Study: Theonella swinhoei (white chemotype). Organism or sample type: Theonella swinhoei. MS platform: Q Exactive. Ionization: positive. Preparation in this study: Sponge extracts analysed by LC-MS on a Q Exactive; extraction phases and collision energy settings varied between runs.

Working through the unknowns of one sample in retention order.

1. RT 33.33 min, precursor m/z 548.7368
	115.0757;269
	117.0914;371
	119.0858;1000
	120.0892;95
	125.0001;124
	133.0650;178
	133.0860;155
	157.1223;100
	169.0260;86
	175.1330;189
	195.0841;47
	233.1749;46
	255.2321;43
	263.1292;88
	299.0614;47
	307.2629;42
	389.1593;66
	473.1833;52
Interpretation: Small ions: 119.0858 C9H11+, 117.0914 C6H13O2+, 115.0757 C6H11O2+.

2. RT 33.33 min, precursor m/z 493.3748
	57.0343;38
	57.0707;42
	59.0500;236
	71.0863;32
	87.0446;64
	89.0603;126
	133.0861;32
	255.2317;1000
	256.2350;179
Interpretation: Small ions: 89.0603 C4H9O2+, 87.0446 C4H7O2+, 59.0500 C3H7O+.

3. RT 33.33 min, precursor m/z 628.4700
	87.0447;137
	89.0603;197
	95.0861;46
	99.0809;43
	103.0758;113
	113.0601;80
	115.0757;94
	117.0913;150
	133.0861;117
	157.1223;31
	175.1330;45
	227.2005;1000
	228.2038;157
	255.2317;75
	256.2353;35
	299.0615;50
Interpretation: Small ions: 117.0913 C6H13O2+, 115.0757 C6H11O2+, 113.0601 C6H9O2+, 103.0758 C5H11O2+, 89.0603 C4H9O2+, 87.0447 C4H7O2+. Commonly read as 89.0603 (polyethylene glycol unit), though other structures fit.

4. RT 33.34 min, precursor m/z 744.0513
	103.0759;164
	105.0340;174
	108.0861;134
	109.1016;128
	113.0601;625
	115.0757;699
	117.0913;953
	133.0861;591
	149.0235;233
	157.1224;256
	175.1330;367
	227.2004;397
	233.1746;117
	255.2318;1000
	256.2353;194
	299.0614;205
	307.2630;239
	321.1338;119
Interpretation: Small ions: 117.0913 C6H13O2+, 115.0757 C6H11O2+, 113.0601 C6H9O2+, 109.1016 C8H13+, 103.0759 C5H11O2+.

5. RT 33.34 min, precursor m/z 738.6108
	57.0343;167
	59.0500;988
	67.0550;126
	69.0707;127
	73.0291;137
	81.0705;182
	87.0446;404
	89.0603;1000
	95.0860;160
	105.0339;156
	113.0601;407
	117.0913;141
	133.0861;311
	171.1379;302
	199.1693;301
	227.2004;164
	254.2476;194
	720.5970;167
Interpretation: Small ions: 117.0913 C6H13O2+, 113.0601 C6H9O2+, 95.0860 C7H11+, 89.0603 C4H9O2+, 87.0446 C4H7O2+, 81.0705 C6H9+, 73.0291 C3H5O2+, 69.0707 C5H9+, 67.0550 C5H7+, 59.0500 C3H7O+, 57.0343 C3H5O+. Commonly read as 89.0603 (polyethylene glycol unit), though other structures fit.

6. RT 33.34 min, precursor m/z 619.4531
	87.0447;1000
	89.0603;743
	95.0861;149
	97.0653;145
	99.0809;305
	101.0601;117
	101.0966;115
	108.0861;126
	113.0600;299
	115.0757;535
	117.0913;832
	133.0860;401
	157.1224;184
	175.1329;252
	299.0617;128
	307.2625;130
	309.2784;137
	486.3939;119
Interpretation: Small ions: 117.0913 C6H13O2+, 115.0757 C6H11O2+, 113.0600 C6H9O2+, 101.0966 C6H13O+, 101.0601 C5H9O2+, 99.0809 C6H11O+, 97.0653 C6H9O+, 95.0861 C7H11+, 89.0603 C4H9O2+, 87.0447 C4H7O2+. Commonly read as 89.0603 (polyethylene glycol unit), though other structures fit.

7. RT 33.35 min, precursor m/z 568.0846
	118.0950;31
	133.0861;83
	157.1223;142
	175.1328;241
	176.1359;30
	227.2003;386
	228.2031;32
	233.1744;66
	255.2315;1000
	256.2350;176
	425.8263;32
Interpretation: No annotation.

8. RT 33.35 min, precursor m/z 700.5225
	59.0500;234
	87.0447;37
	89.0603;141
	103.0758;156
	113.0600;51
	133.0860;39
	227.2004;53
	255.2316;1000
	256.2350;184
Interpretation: Small ions: 113.0600 C6H9O2+, 103.0758 C5H11O2+, 89.0603 C4H9O2+, 59.0500 C3H7O+.

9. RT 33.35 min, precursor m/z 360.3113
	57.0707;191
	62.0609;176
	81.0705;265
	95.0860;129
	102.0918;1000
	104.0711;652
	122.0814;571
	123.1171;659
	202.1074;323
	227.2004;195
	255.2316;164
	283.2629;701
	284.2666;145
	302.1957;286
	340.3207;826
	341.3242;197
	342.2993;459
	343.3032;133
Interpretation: Small ions: 123.1171 C9H15+, 122.0814 C4H12NO3+, 104.0711 C4H10NO2+, 102.0918 C5H12NO+, 95.0860 C7H11+, 81.0705 C6H9+, 62.0609 C2H8NO+, 57.0707 C4H9+.

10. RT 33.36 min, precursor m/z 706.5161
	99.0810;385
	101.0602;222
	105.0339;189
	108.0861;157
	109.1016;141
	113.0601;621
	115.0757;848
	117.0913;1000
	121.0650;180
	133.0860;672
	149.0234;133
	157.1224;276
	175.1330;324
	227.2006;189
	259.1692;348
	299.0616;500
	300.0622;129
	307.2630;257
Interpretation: Small ions: 121.0650 C8H9O+, 117.0913 C6H13O2+, 115.0757 C6H11O2+, 113.0601 C6H9O2+, 109.1016 C8H13+, 101.0602 C5H9O2+, 99.0810 C6H11O+.

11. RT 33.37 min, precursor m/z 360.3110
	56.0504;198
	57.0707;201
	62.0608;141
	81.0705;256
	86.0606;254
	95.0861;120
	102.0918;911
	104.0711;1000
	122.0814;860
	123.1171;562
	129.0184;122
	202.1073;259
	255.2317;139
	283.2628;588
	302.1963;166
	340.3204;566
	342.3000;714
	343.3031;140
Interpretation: Small ions: 123.1171 C9H15+, 122.0814 C4H12NO3+, 104.0711 C4H10NO2+, 102.0918 C5H12NO+, 95.0861 C7H11+, 86.0606 C4H8NO+, 81.0705 C6H9+, 62.0608 C2H8NO+, 57.0707 C4H9+.

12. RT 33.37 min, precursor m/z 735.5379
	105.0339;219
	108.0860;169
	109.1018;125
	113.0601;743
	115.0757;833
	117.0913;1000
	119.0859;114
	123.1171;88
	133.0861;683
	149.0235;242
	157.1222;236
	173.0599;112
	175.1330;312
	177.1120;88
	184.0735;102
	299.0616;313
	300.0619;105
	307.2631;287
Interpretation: Small ions: 123.1171 C9H15+, 119.0859 C9H11+, 117.0913 C6H13O2+, 115.0757 C6H11O2+, 113.0601 C6H9O2+, 109.1018 C8H13+.

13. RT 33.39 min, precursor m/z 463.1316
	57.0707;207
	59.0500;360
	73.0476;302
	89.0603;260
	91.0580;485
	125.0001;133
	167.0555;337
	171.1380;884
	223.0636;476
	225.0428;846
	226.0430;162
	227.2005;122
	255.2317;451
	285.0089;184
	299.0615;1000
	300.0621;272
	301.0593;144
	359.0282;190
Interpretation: Reads as siloxane background ion.

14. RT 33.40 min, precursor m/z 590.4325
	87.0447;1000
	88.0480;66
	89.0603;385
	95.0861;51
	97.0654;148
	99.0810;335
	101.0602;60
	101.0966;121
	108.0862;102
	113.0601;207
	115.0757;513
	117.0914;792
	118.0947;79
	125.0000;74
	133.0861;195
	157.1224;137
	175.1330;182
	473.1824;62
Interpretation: Small ions: 117.0914 C6H13O2+, 115.0757 C6H11O2+, 113.0601 C6H9O2+, 101.0966 C6H13O+, 101.0602 C5H9O2+, 99.0810 C6H11O+, 97.0654 C6H9O+, 95.0861 C7H11+, 89.0603 C4H9O2+, 87.0447 C4H7O2+. Commonly read as 89.0603 (polyethylene glycol unit), though other structures fit.

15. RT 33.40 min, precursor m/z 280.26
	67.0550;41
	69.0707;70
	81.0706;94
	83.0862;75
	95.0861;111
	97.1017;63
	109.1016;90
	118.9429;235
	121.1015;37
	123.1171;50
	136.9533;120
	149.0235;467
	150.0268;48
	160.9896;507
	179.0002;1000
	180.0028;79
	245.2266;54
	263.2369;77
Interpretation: Small ions: 69.0707 C5H9+.
